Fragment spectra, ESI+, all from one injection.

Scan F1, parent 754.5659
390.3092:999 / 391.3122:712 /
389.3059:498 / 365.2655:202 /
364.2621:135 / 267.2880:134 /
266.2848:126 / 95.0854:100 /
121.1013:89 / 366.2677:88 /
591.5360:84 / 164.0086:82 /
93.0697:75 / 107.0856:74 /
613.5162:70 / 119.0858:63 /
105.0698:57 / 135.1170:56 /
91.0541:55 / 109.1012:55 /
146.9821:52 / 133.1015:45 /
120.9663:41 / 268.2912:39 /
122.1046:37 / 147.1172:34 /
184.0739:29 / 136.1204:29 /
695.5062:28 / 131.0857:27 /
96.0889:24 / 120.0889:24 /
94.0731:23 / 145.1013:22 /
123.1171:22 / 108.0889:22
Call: Low-mass fragments fit 135.1170 C10H15+, 121.1013 C9H13+, 119.0858 C9H11+, 109.1012 C8H13+, 107.0856 C8H11+, 105.0698 C8H9+, 95.0854 C7H11+, 93.0697 C7H9+, 91.0541 C7H7+. No confident formula. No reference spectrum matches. It comes off at 57.5 min.

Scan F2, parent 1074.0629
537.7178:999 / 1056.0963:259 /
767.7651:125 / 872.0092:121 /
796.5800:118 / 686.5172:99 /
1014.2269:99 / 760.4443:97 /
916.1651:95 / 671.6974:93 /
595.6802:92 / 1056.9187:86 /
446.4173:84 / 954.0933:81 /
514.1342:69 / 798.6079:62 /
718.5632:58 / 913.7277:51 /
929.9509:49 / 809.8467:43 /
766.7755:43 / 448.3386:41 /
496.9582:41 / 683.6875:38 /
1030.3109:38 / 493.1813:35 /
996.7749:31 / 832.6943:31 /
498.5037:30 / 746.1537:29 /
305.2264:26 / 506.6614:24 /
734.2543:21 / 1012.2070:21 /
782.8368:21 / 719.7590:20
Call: Tentative composition C68H137N4O4+. Another ion of the same compound would help confirm this. Much of the strong signal is not assigned to this ion. It comes off at 57.5 min.

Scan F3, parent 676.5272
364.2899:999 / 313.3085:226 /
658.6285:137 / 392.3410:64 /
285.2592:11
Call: The ion is C37H75NO7P+. Likely class: Glycerophospholipids. This scan alone may not settle the call. (p = 0.92). It comes off at 57.5 min.

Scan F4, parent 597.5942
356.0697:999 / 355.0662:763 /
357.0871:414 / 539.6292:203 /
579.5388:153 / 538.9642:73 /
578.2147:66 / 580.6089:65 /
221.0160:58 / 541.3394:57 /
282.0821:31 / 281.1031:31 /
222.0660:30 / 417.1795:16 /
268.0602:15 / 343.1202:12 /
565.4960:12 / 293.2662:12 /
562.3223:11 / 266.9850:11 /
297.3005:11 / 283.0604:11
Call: Likely siloxane background ion. This scan alone may not settle the call. (p = 0.93). It comes off at 57.6 min.

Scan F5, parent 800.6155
184.0109:999 / 756.6025:838 /
757.5978:394 / 658.6379:145 /
676.6508:97 / 659.6360:66 C44H83O3+ /
755.6052:56 / 740.6210:38 /
677.6467:35 / 414.3409:33 /
415.3395:30 / 506.3201:29 /
505.3727:23 / 536.4819:16 /
782.7502:14 / 781.6487:13 /
657.7573:13 / 675.7365:12 /
741.6964:12 / 488.3550:12 /
185.0399:12 / 487.2757:11 /
412.3364:10
Call: Tentative composition C45H87NO8P+. This scan alone may not settle the call. (p = 0.71). It comes off at 57.6 min.

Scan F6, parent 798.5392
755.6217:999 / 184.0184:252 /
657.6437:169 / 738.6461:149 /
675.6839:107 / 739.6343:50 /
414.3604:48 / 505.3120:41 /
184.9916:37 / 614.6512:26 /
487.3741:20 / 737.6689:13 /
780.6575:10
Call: Tentative composition C45H78NNaO7P+. This scan alone may not settle the call. Much of the strong signal is not assigned to this ion. It comes off at 57.7 min.

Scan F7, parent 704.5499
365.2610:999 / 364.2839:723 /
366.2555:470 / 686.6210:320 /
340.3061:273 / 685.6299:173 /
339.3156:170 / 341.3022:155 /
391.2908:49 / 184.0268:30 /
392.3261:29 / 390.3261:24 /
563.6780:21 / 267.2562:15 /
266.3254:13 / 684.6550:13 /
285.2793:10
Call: Tentative composition C39H77NO7P+. The selected precursor is its M+2 isotope peak. (p = 0.64). It comes off at 57.7 min.

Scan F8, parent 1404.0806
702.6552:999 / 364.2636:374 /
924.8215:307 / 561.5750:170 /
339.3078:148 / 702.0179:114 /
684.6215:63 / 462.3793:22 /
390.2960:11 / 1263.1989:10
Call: The ion is C78H153N2O14P2+. Another ion of the same compound would help confirm this. Much of the strong signal is not assigned to this ion. It comes off at 57.8 min.

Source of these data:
Sample origin: Homo sapiens
Mass spectrometer: LTQ Orbitrap Velos
This injection: treatment: icMERS-CoV infection; method: lipidomics, positive mode; material: Calu-3 2B4 cells; time: 18 hours
Data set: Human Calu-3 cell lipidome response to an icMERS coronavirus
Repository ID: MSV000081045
